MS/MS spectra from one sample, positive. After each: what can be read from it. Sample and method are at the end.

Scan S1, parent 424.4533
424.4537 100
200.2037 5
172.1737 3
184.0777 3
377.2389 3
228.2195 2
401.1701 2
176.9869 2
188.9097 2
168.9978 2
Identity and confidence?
Ion formula probably C28H58NO+. A better scan would help confirm this. Elutes at 12.2 min.

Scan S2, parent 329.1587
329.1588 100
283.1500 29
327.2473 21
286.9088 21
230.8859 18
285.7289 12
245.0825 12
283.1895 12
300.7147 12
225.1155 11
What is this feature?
Ion formula probably C16H25O7+. The call may need more than this one scan. Elutes at 12.2 min.

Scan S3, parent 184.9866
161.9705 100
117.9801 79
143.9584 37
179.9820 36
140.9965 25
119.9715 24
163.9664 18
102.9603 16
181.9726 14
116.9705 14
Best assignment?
Likely inorganic or metal-containing ion. (p = 0.80). Elutes at 12.4 min.

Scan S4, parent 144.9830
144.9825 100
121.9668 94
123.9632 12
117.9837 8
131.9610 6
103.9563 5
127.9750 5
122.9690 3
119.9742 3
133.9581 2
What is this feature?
Likely inorganic or metal-containing ion. (p = 0.80). Elutes at 12.4 min.

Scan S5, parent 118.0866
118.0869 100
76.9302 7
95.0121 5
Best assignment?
Ion formula C5H12NO2+; adduct and structure open. A better scan would help confirm this. Elutes at 12.4 min.

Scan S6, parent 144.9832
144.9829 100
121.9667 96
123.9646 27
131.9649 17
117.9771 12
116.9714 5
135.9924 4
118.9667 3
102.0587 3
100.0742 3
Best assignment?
Likely inorganic or metal-containing ion. (p = 0.80). Elutes at 12.4 min.

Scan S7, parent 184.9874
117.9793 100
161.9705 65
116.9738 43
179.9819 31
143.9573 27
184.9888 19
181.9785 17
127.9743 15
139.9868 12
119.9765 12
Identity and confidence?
Likely inorganic or metal-containing ion. (p = 0.80). Elutes at 12.4 min.

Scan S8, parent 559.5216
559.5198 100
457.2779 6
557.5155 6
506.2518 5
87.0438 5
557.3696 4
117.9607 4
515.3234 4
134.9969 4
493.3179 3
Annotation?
Ion formula probably C34H68N2NaO2+. Another ion of the same compound would help confirm this. Elutes at 12.4 min.

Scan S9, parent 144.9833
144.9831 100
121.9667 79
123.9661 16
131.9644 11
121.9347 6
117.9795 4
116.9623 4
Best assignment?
Likely inorganic or metal-containing ion. A better scan would help confirm this. (p = 0.71). Elutes at 12.4 min.

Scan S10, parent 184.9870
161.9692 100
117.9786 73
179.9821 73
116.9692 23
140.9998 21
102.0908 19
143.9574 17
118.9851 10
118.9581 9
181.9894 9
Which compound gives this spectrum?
Likely inorganic or metal-containing ion. (p = 0.80). Elutes at 12.4 min.

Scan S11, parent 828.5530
828.5490 100 precursor
645.4857 48
769.4684 37
146.9838 36 C4H4O4P+
184.0735 31
646.4866 17
770.4831 15 C43H72NaO8P+•
623.5009 14
825.5521 14
513.2380 12 C27H39NaO6P+
Identity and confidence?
Likely the lipid PC 38:6 (C46H80NO8P, [M+Na]+). (p = 0.74). Elutes at 12.4 min.

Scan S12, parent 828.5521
828.5557 100 precursor
645.4849 39
184.0735 30
146.9850 27 C4H4O4P+
769.4755 22 C43H71NaO8P+
646.4905 18
770.4842 13 C43H72NaO8P+•
825.5373 12
756.5499 10
649.5136 9
Best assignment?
Likely the lipid PC 38:6 (C46H80NO8P, [M+Na]+). (p = 0.74). Elutes at 12.5 min.

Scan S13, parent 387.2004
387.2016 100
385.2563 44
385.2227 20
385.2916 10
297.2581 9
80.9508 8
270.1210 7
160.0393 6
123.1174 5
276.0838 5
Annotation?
By mass alone: 123.1174 C9H15+. Elutes at 12.5 min.

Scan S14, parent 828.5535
828.5512 100
645.4817 22
646.4930 15
146.9820 10 C2H5NaO4P+
769.4766 10 C43H71NaO8P+
649.5171 8
770.4775 7 C42H70NNaO8P+
757.5642 7
86.0963 6 C5H12N+
826.5483 6
What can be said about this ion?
C46H80NNaO8P+; most likely C46H80NO8P as [M+Na]+. No structure assigned. Class: Glycerophospholipids. (p = 0.74). Elutes at 12.5 min.

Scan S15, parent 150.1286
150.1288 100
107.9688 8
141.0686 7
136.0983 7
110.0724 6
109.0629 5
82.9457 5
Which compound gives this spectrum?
Ion formula probably C10H16N+. A better scan would help confirm this. Elutes at 12.5 min.

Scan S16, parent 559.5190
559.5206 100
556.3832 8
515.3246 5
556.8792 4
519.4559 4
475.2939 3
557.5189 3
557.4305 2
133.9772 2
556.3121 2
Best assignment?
Ion formula C34H68N2NaO2+; adduct and structure open. Another ion of the same compound would help confirm this. Elutes at 12.5 min.

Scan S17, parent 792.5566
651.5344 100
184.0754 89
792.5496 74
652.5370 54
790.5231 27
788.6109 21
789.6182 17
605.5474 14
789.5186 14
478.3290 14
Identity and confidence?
Neutral losses: C2H8NO4P to 651.5344. Elutes at 12.6 min.

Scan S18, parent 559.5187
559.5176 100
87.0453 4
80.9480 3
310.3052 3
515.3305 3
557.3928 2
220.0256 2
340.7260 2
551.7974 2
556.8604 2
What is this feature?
Ion formula probably C34H68N2NaO2+. Another ion of the same compound would help confirm this. Elutes at 12.6 min.

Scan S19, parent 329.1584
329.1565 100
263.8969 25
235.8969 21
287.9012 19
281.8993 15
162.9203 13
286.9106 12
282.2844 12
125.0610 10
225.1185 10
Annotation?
By mass alone: 125.0610 C7H9O2+. Elutes at 12.6 min.

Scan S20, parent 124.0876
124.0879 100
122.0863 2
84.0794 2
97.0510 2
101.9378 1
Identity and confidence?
Ion formula probably C6H10N3+. A better scan would help confirm this. Elutes at 12.7 min.

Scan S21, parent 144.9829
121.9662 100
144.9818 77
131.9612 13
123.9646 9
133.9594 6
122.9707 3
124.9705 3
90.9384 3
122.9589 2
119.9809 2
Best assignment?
Likely inorganic or metal-containing ion. (p = 0.80). Elutes at 12.9 min.

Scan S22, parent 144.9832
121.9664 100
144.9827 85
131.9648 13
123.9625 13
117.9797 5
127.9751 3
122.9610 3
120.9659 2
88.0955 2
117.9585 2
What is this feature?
Likely inorganic or metal-containing ion. (p = 0.80). Elutes at 13.0 min.

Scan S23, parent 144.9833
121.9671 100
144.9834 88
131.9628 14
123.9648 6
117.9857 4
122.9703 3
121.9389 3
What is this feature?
Likely inorganic or metal-containing ion. (p = 0.80). Elutes at 13.0 min.

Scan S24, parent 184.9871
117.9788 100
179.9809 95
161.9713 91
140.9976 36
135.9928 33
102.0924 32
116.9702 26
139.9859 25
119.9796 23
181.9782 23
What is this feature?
Likely inorganic or metal-containing ion. (p = 0.80). Elutes at 13.0 min.

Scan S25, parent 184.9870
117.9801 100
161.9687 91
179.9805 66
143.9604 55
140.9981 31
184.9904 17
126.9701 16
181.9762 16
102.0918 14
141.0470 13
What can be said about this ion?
Likely inorganic or metal-containing ion. (p = 0.80). Elutes at 13.0 min.

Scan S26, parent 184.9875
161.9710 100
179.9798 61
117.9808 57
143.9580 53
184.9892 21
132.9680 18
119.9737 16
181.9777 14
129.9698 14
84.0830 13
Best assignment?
Likely inorganic or metal-containing ion. (p = 0.80). Elutes at 13.0 min.

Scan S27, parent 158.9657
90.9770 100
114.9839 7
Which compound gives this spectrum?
Reads as salt cluster ion (C2H2O4Na3+). A better scan would help confirm this. (p = 0.74). Elutes at 13.0 min.

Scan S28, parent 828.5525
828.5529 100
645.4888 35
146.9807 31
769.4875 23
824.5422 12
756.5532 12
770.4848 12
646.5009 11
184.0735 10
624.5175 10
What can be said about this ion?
Likely the lipid PC O-38:7;O (C46H80NO8P, [M+Na]+). Elutes at 13.1 min.

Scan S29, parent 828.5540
828.5551 100
645.4884 48
769.4716 42
146.9826 34 C2H5NaO4P+
646.4865 26
756.5608 22 C42H79NO8P+
184.0753 21
770.4885 19 C43H72NaO8P+•
824.5483 14
623.5046 12
What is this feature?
Likely the lipid PC 38:6 (C46H80NO8P, [M+Na]+). (p = 0.74). Elutes at 13.1 min.

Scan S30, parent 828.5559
828.5543 100 precursor
645.4877 43
184.0751 33
146.9821 29
769.4810 29 C45H70O8P+
646.4815 24
756.5564 19
757.5496 15
623.5112 14
824.5375 13
What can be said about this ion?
A weak lead: PC 40:9, C48H78NO8P, [M+H]+. (p = 0.56). Elutes at 13.2 min.

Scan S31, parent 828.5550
828.5554 100
769.4813 43 C43H71NaO8P+
645.4887 40
146.9830 25 C2H5NaO4P+
184.0767 17 C12H10NO+
770.4846 17
756.5464 14
825.5335 13
826.5532 12
824.5319 11
Which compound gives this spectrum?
A weak lead: PC 38:6, C46H80NO8P, [M+Na]+. (p = 0.58). Elutes at 13.3 min.

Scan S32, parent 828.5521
828.5529 100 precursor
146.9819 39 C2H5NaO4P+
645.4860 39
769.4874 27
184.0775 25 C12H10NO+
646.4993 18
825.5403 18
824.5525 17
770.4762 12 C42H70NNaO8P+
757.5599 10
Identity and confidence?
C46H80NNaO8P+; most likely C46H80NO8P as [M+Na]+. No structure assigned. Class: Glycerophospholipids. (p = 0.74). Elutes at 13.4 min.

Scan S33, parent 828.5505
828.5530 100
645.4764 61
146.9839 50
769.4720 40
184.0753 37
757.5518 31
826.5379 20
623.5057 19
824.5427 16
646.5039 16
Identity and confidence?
Ion formula probably C46H80NNaO8P+. A better scan would help confirm this. Elutes at 13.5 min.

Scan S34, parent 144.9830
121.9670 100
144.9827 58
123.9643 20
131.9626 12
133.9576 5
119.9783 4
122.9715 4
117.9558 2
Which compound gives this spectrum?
Likely inorganic or metal-containing ion. (p = 0.80). Elutes at 13.5 min.

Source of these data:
Sample origin: Mus musculus
Instrument: maXis
Treatment: poly I:C, no Streptococcus
Material: fetal brain
Title: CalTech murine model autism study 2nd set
